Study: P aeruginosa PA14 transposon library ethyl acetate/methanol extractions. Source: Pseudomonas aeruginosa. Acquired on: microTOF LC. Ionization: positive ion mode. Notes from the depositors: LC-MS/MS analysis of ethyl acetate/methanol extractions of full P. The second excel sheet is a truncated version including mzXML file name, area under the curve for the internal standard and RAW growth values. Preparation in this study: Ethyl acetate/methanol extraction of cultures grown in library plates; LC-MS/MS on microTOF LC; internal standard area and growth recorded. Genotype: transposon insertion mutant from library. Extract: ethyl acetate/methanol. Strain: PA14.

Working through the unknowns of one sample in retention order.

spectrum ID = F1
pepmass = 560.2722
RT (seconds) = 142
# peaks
120.080 ... 6 C8H10N+
141.103 ... 15 C7H13N2O+
169.097 ... 32 C8H13N2O2+
217.131 ... 8
227.107 ... 5 C15H15O2+
245.115 ... 100
246.119 ... 7
316.165 ... 7
392.179 ... 6
393.179 ... 4
413.226 ... 3
489.232 ... 4
//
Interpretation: Likely CC(N)C(=O)N1CCCC1C(=O)NC(Cc1ccccc1)C(=O)N1CCCC1C(=O)NC(CCC(=O)O)C(=O)O or a close isomer (C27H37N5O8, [M+H]+). Likely class: Polypeptides. Confidence 0.76.
Structure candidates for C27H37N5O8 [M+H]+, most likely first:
  CC(N)C(=O)N1CCCC1C(=O)NC(Cc1ccccc1)C(=O)N1CCCC1C(=O)NC(CCC(=O)O)C(=O)O 0.76
  something else 0.24

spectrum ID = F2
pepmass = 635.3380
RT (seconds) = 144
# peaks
70.062 ... 5
86.089 ... 8
147.069 ... 5
168.131 ... 5
181.097 ... 8 C9H13N2O2+
183.152 ... 9
201.122 ... 5
211.139 ... 9 C6H19N4O4+
216.129 ... 7
217.114 ... 57
229.097 ... 5 C13H13N2O2+
229.161 ... 8 C16H21O+
244.134 ... 13 C15H18NO2+
258.103 ... 5
267.100 ... 5
296.176 ... 7 C18H22N3O+
297.185 ... 6
301.104 ... 6
302.151 ... 5
314.171 ... 100 C14H24N3O5+
315.179 ... 14
322.171 ... 5 C11H24N5O6+
339.197 ... 6
341.182 ... 16
342.183 ... 5
345.116 ... 5
350.179 ... 6
360.190 ... 10
382.189 ... 6
383.686 ... 6
391.235 ... 12
415.171 ... 9
427.256 ... 6
446.186 ... 6
494.313 ... 5
547.288 ... 5 C26H39N6O7+ (loss of C4H8O2)
//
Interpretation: Tentative composition C30H47N6O9+. This scan alone may not settle the call. Confidence 0.72.

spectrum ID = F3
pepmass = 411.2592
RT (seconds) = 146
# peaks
70.065 ... 13 C4H8N+
83.061 ... 10 C4H7N2+
84.075 ... 10
85.036 ... 12
86.098 ... 11 C5H12N+
110.079 ... 10
112.107 ... 10
116.084 ... 11
123.088 ... 13
141.083 ... 13
143.104 ... 12
153.104 ... 60
154.010 ... 10
157.094 ... 10
168.092 ... 13
169.134 ... 35 C9H17N2O+
170.136 ... 15
181.096 ... 14 C9H13N2O2+
182.096 ... 10 C13H12N+
189.086 ... 12 C7H13N2O4+
197.132 ... 23 C15H17+
212.143 ... 12 C15H18N+
213.128 ... 13 C15H17O+
215.142 ... 100 C15H19O+
224.098 ... 12
239.141 ... 13
242.197 ... 12
248.085 ... 16
252.178 ... 10 C11H26NO5+
266.115 ... 11 C12H16N3O4+
292.065 ... 11
298.172 ... 40
299.178 ... 12
315.151 ... 17
356.120 ... 10
390.244 ... 10
//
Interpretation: Likely formula C20H34N4O5 ([M+H]+, ion C20H35N4O5+). This scan alone may not settle the call. Confidence 0.78.

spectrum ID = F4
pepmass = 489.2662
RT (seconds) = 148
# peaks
70.056 ... 9
86.098 ... 29 C5H12N+
119.062 ... 8 C7H7N2+
136.076 ... 44 C8H10NO+
147.112 ... 12 C6H15N2O2+
169.099 ... 12 C8H13N2O2+
171.153 ... 8
172.146 ... 9
181.108 ... 8
183.148 ... 81 C10H19N2O+
184.153 ... 9
187.101 ... 8
201.117 ... 10
203.979 ... 10
211.143 ... 100 C11H19N2O2+
213.156 ... 12
214.103 ... 8 C5H16N3O6+
215.108 ... 17 C14H15O2+
217.134 ... 14 C13H17N2O+
231.117 ... 11 C18H15+
233.127 ... 76
234.133 ... 14 C10H20NO5+
244.127 ... 28 C10H18N3O4+
245.127 ... 44
258.142 ... 8
261.124 ... 68 C14H17N2O3+
263.145 ... 15 C19H19O+
279.134 ... 35 C14H19N2O4+
300.203 ... 12
323.156 ... 8
326.226 ... 9
328.194 ... 8
352.664 ... 8
375.218 ... 8
376.183 ... 19 C19H26N3O5+
434.681 ... 12
//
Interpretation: [M+H]+ of C25H36N4O6; a weak lead is CC(C)CC(N)C(=O)N1CCCC1C(=O)NC(Cc1ccc(O)cc1)C(=O)N1CCCC1C(=O)O or something close to it. Confidence 0.52.
Structure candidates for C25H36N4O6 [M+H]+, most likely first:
  CC(C)CC(N)C(=O)N1CCCC1C(=O)NC(Cc1ccc(O)cc1)C(=O)N1CCCC1C(=O)O 0.30
  CCC(C)C(N)C(=O)N1CCCC1C(=O)NC(Cc1ccc(O)cc1)C(=O)N1CCCC1C(=O)O (in silico) 0.07
  something else 0.63

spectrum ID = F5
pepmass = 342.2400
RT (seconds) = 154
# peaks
70.067 ... 20
86.094 ... 6
98.054 ... 6
140.138 ... 7
141.144 ... 5
150.072 ... 5
151.050 ... 6 C7H7N2O2+
158.086 ... 5
163.102 ... 5
165.111 ... 4 C7H17O4+
176.116 ... 6
180.054 ... 4
183.150 ... 10 C10H19N2O+
184.157 ... 7
197.056 ... 4
201.067 ... 8
209.063 ... 8
211.141 ... 6
212.152 ... 5
213.091 ... 5
229.156 ... 100 C11H21N2O3+
230.150 ... 12 C10H20N3O3+
234.062 ... 4
235.117 ... 6
243.170 ... 5 C12H23N2O3+ (loss of C5H9NO)
268.163 ... 5 C13H22N3O3+ (loss of C4H10O)
279.075 ... 5
306.152 ... 6
326.119 ... 4
//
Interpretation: [M+H]+ of C17H31N3O4; a weak lead is diprotin A, CCC(C)C(N)C(=O)N1CCCC1C(=O)NC(C(=O)O)C(C)CC or something close to it. Confidence 0.58.
Structure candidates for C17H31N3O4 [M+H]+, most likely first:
  diprotin A, CCC(C)C(N)C(=O)N1CCCC1C(=O)NC(C(=O)O)C(C)CC 0.34
  Ile-Pro-Leu, CCC(C)C(N)C(=O)N1CCCC1C(=O)NC(CC(C)C)C(=O)O 0.18
  Leu-Pro-Ile, CCC(C)C(NC(=O)C1CCCN1C(=O)C(N)CC(C)C)C(=O)O 0.05
  CCC(C)C(N)C(=O)N1CCCC1C(=O)NC(C(=O)OC)C(C)C (in silico) 0.03
  something else 0.40

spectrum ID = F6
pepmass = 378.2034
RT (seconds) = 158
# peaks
69.068 ... 8 C5H9+
70.064 ... 28 C4H8N+
86.099 ... 19
115.083 ... 8
124.073 ... 8
129.075 ... 8
131.082 ... 13 C5H11N2O2+
132.093 ... 7
141.099 ... 7
156.098 ... 15
157.062 ... 57 C6H9N2O3+
158.065 ... 7
167.084 ... 47 C13H11+
175.071 ... 34 C6H11N2O4+
183.142 ... 8
184.105 ... 27
185.101 ... 11
195.073 ... 10
201.123 ... 17 C9H17N2O3+
203.067 ... 31 C7H11N2O5+
205.064 ... 9 C15H9O+
212.106 ... 88 C14H14NO+
213.095 ... 8
215.106 ... 7 C14H15O2+
229.153 ... 100 C11H21N2O3+
230.155 ... 11
239.145 ... 13 C17H19O+
240.138 ... 12 C16H18NO+
263.136 ... 7
264.131 ... 13
298.135 ... 12
299.151 ... 7
300.115 ... 16
309.148 ... 21
316.159 ... 9
335.207 ... 9
//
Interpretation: Tentative composition C19H28N3O5+. This scan alone may not settle the call. Confidence 0.77.

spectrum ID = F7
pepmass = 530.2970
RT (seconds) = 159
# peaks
116.070 ... 4
120.082 ... 9 C8H10N+
127.090 ... 7
129.095 ... 4
137.062 ... 3
155.079 ... 17
156.082 ... 5
183.044 ... 4
183.156 ... 6
195.058 ... 5
213.082 ... 4
217.134 ... 11 C13H17N2O+
219.116 ... 4
229.153 ... 100 C11H21N2O3+
230.162 ... 14 C9H20N5O2+
231.153 ... 4
241.147 ... 5 C14H17N4+
243.131 ... 4
244.165 ... 5 C11H22N3O3+
253.080 ... 6 C11H13N2O5+
255.148 ... 5
256.131 ... 4
263.146 ... 5
269.146 ... 4
281.103 ... 4
283.169 ... 4
284.136 ... 5 C11H18N5O4+
286.177 ... 7
302.151 ... 8 C16H20N3O3+
332.133 ... 4
352.162 ... 4
359.183 ... 4
383.231 ... 8
384.220 ... 5
513.241 ... 5
530.294 ... 6 C27H40N5O6+ (precursor)
//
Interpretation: Likely formula C27H39N5O6 ([M+H]+, ion C27H40N5O6+). This scan alone may not settle the call. Confidence 0.74.
Structure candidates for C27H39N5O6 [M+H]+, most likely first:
  CCC(C)C(NC(=O)C1CCCN1C(=O)CNC(=O)C1CCCN1C(=O)C(N)Cc1ccccc1)C(=O)O 0.26
  CC(C)CC(NC(=O)C1CCCN1C(=O)CNC(=O)C1CCCN1C(=O)C(N)Cc1ccccc1)C(=O)O (in silico) 0.06
  CCC(C)C(NC(=O)C1CCCN1C(=O)C(Cc1ccccc1)NC(=O)C1CCCN1C(=O)CN)C(=O)O 0.03
  something else 0.65

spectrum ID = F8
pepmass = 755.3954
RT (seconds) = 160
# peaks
86.098 ... 14 C5H12N+
167.087 ... 6 C13H11+
169.133 ... 8 C9H17N2O+
171.103 ... 6 C9H15O3+
184.107 ... 13 C8H14N3O2+
212.105 ... 79
213.112 ... 6
225.139 ... 6
229.154 ... 100
230.153 ... 11 C15H20NO+
245.123 ... 5
270.150 ... 7
281.165 ... 5
284.135 ... 6
292.124 ... 6
298.142 ... 6
309.155 ... 10
310.136 ... 8
316.148 ... 33
325.204 ... 5
326.174 ... 11
328.149 ... 7
343.185 ... 6
354.163 ... 6
423.229 ... 8
424.234 ... 6
440.256 ... 62
441.246 ... 14
510.212 ... 9
511.222 ... 10
527.241 ... 7
562.302 ... 5
580.263 ... 7
642.174 ... 5
643.224 ... 5
697.173 ... 6
//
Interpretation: Likely formula C33H54N8O12 ([M+H]+, ion C33H55N8O12+). Confidence 0.84.
